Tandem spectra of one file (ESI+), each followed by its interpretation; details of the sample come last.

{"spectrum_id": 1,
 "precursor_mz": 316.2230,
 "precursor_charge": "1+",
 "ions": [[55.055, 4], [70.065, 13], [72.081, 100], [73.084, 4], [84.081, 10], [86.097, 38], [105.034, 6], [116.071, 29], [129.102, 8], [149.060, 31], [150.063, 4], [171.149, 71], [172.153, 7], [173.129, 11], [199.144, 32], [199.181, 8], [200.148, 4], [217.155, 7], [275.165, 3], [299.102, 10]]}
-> [M+H]+ of C15H29N3O4; a weak lead is CC(C)C(N)C(=O)NC(C(=O)NC(C(=O)O)C(C)C)C(C)C or something close to it. Class: Polypeptides. tR 1.7 min.
Assigned peaks: 70.065 C4H8N+; 72.081 C4H10N+; 84.081 C5H10N+; 86.097 C5H12N+; 105.034 C7H5O+; 116.071 C5H10NO2+; 149.060 C9H9O2+; 171.149 C9H19N2O+; 173.129 C8H17N2O2+; 199.144 C10H19N2O2+; 199.181 C11H23N2O+; 217.155 C10H21N2O3+ (loss of C5H9NO)
Ranked candidates for C15H29N3O4 [M+H]+: CC(C)C(N)C(=O)NC(C(=O)NC(C(=O)O)C(C)C)C(C)C, p=69%; other, p=31%

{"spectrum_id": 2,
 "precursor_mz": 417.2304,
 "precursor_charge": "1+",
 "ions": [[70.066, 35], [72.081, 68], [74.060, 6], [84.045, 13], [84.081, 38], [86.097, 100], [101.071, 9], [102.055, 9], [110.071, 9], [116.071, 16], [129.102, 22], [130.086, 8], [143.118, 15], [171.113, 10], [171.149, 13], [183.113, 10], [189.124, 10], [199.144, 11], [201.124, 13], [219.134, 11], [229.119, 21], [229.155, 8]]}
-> Fragments with one fitting formula: 116.071 C5H10NO2+, 102.055 C4H8NO2+, 101.071 C4H9N2O+, 86.097 C5H12N+, 84.081 C5H10N+, 84.045 C4H6NO+, 74.060 C3H8NO+, 72.081 C4H10N+, 70.066 C4H8N+. Possible markers: 86.097 (leucine or isoleucine immonium), 84.081 (lysine or pipecolate immonium), 70.066 (proline immonium). tR 1.7 min.

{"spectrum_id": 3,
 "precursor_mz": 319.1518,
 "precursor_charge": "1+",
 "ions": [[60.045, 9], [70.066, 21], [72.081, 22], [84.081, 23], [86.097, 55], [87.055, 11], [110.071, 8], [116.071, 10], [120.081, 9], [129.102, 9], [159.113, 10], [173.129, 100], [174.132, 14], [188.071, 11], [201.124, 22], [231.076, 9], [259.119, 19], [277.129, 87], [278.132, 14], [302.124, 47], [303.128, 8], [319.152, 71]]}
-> Best ion formula, uncertain: C14H19N6O3+. This scan alone may not settle the call. tR 1.7 min.
Assigned peaks: 60.045 C2H6NO+; 70.066 C4H8N+; 72.081 C4H10N+; 84.081 C5H10N+; 86.097 C5H12N+; 87.055 C3H7N2O+; 110.071 C5H8N3+; 116.071 C5H10NO2+; 159.113 C7H15N2O2+; 188.071 C11H10NO2+; 231.076 C12H11N2O3+ (loss of C2H8N4); 259.119 C13H15N4O2+ (loss of CH4N2O); 277.129 C13H17N4O3+ (loss of CH2N2); 302.124 C14H16N5O3+ (loss of NH3); 319.152 precursor

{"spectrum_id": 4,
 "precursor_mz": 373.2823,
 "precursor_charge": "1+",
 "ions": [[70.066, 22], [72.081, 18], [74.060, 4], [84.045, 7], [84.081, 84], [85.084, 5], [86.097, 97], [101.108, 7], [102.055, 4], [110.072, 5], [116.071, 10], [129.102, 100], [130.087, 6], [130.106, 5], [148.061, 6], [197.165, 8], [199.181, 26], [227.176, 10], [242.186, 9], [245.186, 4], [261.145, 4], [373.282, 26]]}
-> [M+H]+ of C18H36N4O4; a weak lead is Lys-Ile-Leu, CCC(C)C(NC(=O)C(N)CCCCN)C(=O)NC(CC(C)C)C(=O)O or something close to it. Class: Polypeptides. tR 1.7 min.
Assigned peaks: 70.066 C4H8N+; 72.081 C4H10N+; 84.045 C4H6NO+; 84.081 C5H10N+; 86.097 C5H12N+; 101.108 C5H13N2+; 102.055 C4H8NO2+; 110.072 C5H8N3+; 116.071 C5H10NO2+; 148.061 C5H10NO4+; 197.165 C11H21N2O+; 199.181 C11H23N2O+; 227.176 C12H23N2O2+; 242.186 C12H24N3O2+; 245.186 C12H25N2O3+; 373.282 precursor

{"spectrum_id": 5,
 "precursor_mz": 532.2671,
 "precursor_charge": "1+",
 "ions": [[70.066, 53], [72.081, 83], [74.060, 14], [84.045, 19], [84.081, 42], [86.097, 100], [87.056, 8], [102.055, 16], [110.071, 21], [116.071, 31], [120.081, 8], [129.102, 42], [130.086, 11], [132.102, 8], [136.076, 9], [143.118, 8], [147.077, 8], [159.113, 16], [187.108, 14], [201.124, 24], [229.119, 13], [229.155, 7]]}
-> Fragments with one fitting formula: 116.071 C5H10NO2+, 102.055 C4H8NO2+, 87.056 C3H7N2O+, 86.097 C5H12N+, 84.081 C5H10N+, 84.045 C4H6NO+, 74.060 C3H8NO+, 72.081 C4H10N+, 70.066 C4H8N+. Possible markers: 86.097 (leucine or isoleucine immonium), 84.081 (lysine or pipecolate immonium), 84.045 (glutamate or glutamine fragment). tR 1.7 min.

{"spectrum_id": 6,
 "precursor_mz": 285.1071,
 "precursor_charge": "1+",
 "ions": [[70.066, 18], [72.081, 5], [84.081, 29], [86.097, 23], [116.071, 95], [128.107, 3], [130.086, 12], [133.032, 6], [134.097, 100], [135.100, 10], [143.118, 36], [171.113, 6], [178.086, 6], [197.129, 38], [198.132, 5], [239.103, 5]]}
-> Ranked ion formulas (unconfirmed): C12H17N2O6+, score 0.72. If right, neutral C12H16N2O6, [M+H]+. Under C12H17N2O6+: fragments: 239.103 C11H15N2O4+, 197.129 C10H17N2O2+, 178.086 C10H12NO2+, 171.113 C8H15N2O2+, 134.097 C9H12N+, 116.071 C5H10NO2+, 86.097 C5H12N+, 84.081 C5H10N+, 72.081 C4H10N+, 70.066 C4H8N+. tR 1.7 min.

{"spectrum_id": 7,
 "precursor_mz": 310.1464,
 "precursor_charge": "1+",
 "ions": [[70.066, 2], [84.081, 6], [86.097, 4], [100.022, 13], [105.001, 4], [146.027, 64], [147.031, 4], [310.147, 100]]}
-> Ranked ion formulas (unconfirmed): C16H24NO3S+, score 0.90. If right, neutral C16H23NO3S, [M+H]+. Under C16H24NO3S+: fragment formulas: 146.027 C5H8NO2S+, 105.001 C3H5O2S+, 100.022 C4H6NS+, 86.097 C5H12N+, 84.081 C5H10N+. tR 1.7 min.

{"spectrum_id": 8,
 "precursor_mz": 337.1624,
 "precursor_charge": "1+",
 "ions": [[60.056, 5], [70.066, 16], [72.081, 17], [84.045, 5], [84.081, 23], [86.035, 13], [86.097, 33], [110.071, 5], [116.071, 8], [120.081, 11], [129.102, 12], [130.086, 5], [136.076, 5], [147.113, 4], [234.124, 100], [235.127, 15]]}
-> Reads as metal adduct ion. tR 1.7 min.

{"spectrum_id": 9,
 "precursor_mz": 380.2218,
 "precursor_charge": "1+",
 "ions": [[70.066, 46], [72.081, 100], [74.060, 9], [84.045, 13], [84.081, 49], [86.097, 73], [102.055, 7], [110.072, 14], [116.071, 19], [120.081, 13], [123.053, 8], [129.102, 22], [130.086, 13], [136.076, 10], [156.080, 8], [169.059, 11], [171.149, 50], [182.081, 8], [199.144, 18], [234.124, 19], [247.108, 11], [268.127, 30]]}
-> Fragments with one fitting formula: 136.076 C8H10NO+, 116.071 C5H10NO2+, 102.055 C4H8NO2+, 86.097 C5H12N+, 84.081 C5H10N+, 84.045 C4H6NO+, 74.060 C3H8NO+, 72.081 C4H10N+, 70.066 C4H8N+. Possible markers: 86.097 (leucine or isoleucine immonium), 84.081 (lysine or pipecolate immonium), 70.066 (proline immonium). tR 1.7 min.

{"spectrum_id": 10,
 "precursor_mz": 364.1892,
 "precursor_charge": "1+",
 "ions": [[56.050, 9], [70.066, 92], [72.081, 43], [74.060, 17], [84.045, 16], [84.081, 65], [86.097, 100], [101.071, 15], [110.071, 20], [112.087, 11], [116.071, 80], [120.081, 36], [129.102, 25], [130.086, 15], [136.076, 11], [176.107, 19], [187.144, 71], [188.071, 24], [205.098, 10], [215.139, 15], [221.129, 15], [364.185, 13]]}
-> [M+H]+ of C15H29N3O5S; a weak lead is Ile-Met-Thr, CCC(C)C(N)C(=O)NC(CCSC)C(=O)NC(C(=O)O)C(C)O or something close to it. tR 1.7 min.
Assigned peaks: 56.050 C3H6N+; 70.066 C4H8N+; 72.081 C4H10N+; 74.060 C3H8NO+; 84.045 C4H6NO+; 84.081 C5H10N+; 86.097 C5H12N+; 101.071 C4H9N2O+; 110.071 C5H8N3+; 112.087 C5H10N3+; 116.071 C5H10NO2+; 136.076 C8H10NO+; 176.107 C11H14NO+; 187.144 C9H19N2O2+; 188.071 C11H10NO2+; 215.139 C10H19N2O3+; 221.129 C12H17N2O2+

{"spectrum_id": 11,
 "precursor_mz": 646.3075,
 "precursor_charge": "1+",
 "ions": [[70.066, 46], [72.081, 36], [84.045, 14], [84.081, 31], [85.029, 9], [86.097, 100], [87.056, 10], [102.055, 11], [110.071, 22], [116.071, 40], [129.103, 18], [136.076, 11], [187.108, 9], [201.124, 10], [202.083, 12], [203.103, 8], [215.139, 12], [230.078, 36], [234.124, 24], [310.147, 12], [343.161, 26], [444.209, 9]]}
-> Ion C26H44N7O12+, likely [M+H]+ of C26H43N7O12; structure open. tR 1.7 min.
Assigned peaks: 70.066 C4H8N+; 72.081 C4H10N+; 84.045 C4H6NO+; 84.081 C5H10N+; 85.029 C4H5O2+; 86.097 C5H12N+; 87.056 C3H7N2O+; 102.055 C4H8NO2+; 110.071 C5H8N3+; 116.071 C5H10NO2+; 136.076 C8H10NO+; 187.108 C8H15N2O3+; 201.124 C9H17N2O3+; 203.103 C8H15N2O4+; 215.139 C10H19N2O3+; 234.124 C12H16N3O2+; 310.147 C8H20N7O6+

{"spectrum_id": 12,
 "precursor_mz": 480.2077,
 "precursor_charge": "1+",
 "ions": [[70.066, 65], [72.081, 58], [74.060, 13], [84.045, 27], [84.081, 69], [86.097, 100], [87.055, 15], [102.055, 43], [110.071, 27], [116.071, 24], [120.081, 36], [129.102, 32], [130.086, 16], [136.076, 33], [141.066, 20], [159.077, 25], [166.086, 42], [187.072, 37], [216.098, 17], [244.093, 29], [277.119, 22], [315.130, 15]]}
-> Best ion formula, uncertain: C19H31N5NaO8+. Another ion of the same compound would help confirm this. tR 1.7 min.
Assigned peaks: 70.066 C4H8N+; 72.081 C4H10N+; 74.060 C3H8NO+; 84.045 C4H6NO+; 84.081 C5H10N+; 86.097 C5H12N+; 87.055 C3H7N2O+; 102.055 C4H8NO2+; 110.071 C5H8N3+; 116.071 C5H10NO2+; 136.076 C8H10NO+; 141.066 C6H9N2O2+; 159.077 C6H11N2O3+; 166.086 C9H12NO2+; 187.072 C7H11N2O4+; 216.098 C8H14N3O4+; 244.093 C9H14N3O5+

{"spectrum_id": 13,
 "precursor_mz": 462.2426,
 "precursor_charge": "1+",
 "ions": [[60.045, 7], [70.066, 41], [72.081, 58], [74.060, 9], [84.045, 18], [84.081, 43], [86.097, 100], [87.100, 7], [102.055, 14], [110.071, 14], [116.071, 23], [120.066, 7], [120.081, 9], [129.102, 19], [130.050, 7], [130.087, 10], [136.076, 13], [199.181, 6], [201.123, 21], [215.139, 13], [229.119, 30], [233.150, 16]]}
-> Ranked ion formulas (unconfirmed): C24H36N3O4S+, score 0.15. Fragments with one fitting formula: 130.050 C5H8NO3+, 116.071 C5H10NO2+, 102.055 C4H8NO2+, 86.097 C5H12N+, 84.081 C5H10N+, 84.045 C4H6NO+, 74.060 C3H8NO+, 72.081 C4H10N+, 70.066 C4H8N+, 60.045 C2H6NO+. Possible markers: 86.097 (leucine or isoleucine immonium), 84.081 (lysine or pipecolate immonium), 84.045 (glutamate or glutamine fragment). tR 1.7 min.

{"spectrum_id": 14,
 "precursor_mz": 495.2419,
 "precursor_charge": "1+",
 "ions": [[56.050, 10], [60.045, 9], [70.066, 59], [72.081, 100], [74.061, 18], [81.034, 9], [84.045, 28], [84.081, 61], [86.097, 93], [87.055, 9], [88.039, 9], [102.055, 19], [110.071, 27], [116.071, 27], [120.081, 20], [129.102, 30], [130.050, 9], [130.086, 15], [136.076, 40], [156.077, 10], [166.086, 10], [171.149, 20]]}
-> Best ion formula, uncertain: C23H35N4O8+. tR 1.7 min.
Assigned peaks: 56.050 C3H6N+; 60.045 C2H6NO+; 70.066 C4H8N+; 72.081 C4H10N+; 74.061 C3H8NO+; 81.034 C5H5O+; 84.045 C4H6NO+; 84.081 C5H10N+; 86.097 C5H12N+; 87.055 C3H7N2O+; 88.039 C3H6NO2+; 102.055 C4H8NO2+; 110.071 C5H8N3+; 116.071 C5H10NO2+; 130.050 C5H8NO3+; 136.076 C8H10NO+; 156.077 C6H10N3O2+; 166.086 C9H12NO2+; 171.149 C9H19N2O+

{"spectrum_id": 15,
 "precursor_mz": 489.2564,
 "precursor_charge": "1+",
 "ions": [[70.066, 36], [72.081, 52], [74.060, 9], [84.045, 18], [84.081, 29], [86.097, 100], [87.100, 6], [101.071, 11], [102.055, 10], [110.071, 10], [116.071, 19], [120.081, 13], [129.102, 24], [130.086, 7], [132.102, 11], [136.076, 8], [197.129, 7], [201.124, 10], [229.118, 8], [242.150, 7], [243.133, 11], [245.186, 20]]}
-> Ion C21H37N4O9+, likely [M+H]+ of C21H36N4O9; structure open. Class: Polypeptides. tR 1.7 min.
Assigned peaks: 70.066 C4H8N+; 72.081 C4H10N+; 74.060 C3H8NO+; 84.045 C4H6NO+; 84.081 C5H10N+; 86.097 C5H12N+; 101.071 C4H9N2O+; 102.055 C4H8NO2+; 110.071 C5H8N3+; 116.071 C5H10NO2+; 132.102 C6H14NO2+; 136.076 C8H10NO+; 197.129 C10H17N2O2+; 201.124 C9H17N2O3+; 229.118 C10H17N2O4+; 242.150 C11H20N3O3+; 243.133 C11H19N2O4+; 245.186 C12H25N2O3+

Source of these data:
Organism: Mus musculus
MS platform: Q Exactive
Preparation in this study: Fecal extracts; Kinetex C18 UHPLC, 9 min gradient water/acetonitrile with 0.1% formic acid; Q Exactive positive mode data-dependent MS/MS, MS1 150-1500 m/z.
Method: C18 UHPLC, Q Exactive, positive mode
Material: feces
Strain: C57BL/6N
Dataset: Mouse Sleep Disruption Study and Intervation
